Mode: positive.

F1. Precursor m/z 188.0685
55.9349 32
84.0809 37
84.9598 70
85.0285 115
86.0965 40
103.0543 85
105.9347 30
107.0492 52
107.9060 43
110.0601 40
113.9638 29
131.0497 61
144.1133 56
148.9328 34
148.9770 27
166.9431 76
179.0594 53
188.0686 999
Ion formula probably C9H11NNaO2+. Another ion of the same compound would help confirm this. RT = 0.5 min

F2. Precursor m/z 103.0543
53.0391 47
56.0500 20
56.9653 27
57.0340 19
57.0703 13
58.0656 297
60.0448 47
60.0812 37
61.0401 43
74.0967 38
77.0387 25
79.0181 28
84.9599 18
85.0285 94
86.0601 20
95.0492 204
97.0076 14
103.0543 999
Ion formula probably C8H7+. Another ion of the same compound would help confirm this. RT = 0.5 min

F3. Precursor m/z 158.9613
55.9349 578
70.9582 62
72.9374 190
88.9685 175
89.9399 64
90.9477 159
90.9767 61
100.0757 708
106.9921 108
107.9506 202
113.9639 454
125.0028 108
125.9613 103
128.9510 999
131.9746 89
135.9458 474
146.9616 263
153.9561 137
Reads as inorganic or metal-containing ion. Confidence 0.80. RT = 0.5 min

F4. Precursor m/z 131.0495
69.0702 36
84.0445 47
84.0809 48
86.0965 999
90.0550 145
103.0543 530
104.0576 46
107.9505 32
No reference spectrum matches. No confident formula. Losses from the precursor: CO to 103.0543. Fragments with one fitting formula: 103.0543 C8H7+. RT = 0.5 min

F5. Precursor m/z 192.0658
68.9975 94 C3HO2+
94.0652 365 C6H8N+ (loss of C4H2O3)
99.0078 179 C4H3O3+ (loss of C6H7N)
104.0497 145 C7H6N+ (loss of C3H4O3)
109.9033 81
128.0197 100
129.0185 618
132.0450 93 C8H6NO+ (loss of C2H4O2)
139.0031 208
146.0603 999 C9H8NO+ (loss of CH2O2)
147.0640 85
150.0552 257 C8H8NO2+ (loss of C2H2O)
150.9361 99
157.0135 155
165.1026 77
168.9406 146
174.0552 315 C10H8NO2+ (loss of H2O)
192.0661 106 C10H10NO3+ precursor
Ion C10H10NO3+, likely [M+H]+ of C10H9NO3; structure open. Confidence 0.82. RT = 0.5 min

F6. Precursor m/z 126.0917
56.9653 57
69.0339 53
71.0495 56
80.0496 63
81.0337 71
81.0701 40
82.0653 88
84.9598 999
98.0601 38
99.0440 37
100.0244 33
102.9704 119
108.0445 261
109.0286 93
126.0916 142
Ion formula C7H12NO+; adduct and structure open. This scan alone may not settle the call. Some main peaks are unassigned, so the spectrum may be mixed. RT = 0.6 min

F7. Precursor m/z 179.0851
69.0338 53 C4H5O+
85.0285 211 C4H5O2+ (loss of C2H10N2S)
90.0371 56 C3H8NS+ (loss of C3H7NO2)
90.9477 54
97.0285 89 C5H5O2+ (loss of CH10N2S)
103.0391 44
108.0480 38
111.9685 201
114.0916 999 C6H12NO+ (loss of H3NOS)
115.0948 109
127.0394 109
128.9510 129
129.9794 39
132.9699 62
139.9635 49
145.0498 42
155.9750 42
162.0587 39
Ion formula probably C6H15N2O2S+. Another ion of the same compound would help confirm this. Confidence 0.55. RT = 0.5 min

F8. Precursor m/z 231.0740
56.0500 50 C3H6N+
60.0812 84
85.0285 999 C4H5O2+
96.0056 62 C2H3NNaO2+
102.0551 99 C4H8NO2+
140.1075 34
142.0867 35
173.0811 159 C9H12NNaO+•
186.1129 88
214.0479 60 C10H9NNaO3+ (loss of NH3)
231.0740 45 C10H12N2NaO3+ precursor
[M+Na]+ of C10H12N2O3, probably Kynurenine, Nc1ccccc1C(=O)CC(N)C(=O)O. Confidence 0.84. RT = 0.5 min.
Possible structures for C10H12N2O3 [M+Na]+ (probability): Kynurenine, Nc1ccccc1C(=O)CC(N)C(=O)O: 0.84; not listed: 0.16

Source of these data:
Species: Homo sapiens
Mass spectrometer: Q Exactive
Study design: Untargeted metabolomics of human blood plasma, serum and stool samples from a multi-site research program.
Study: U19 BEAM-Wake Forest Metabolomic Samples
Keywords: Serum, Plasma, Fecal
Repository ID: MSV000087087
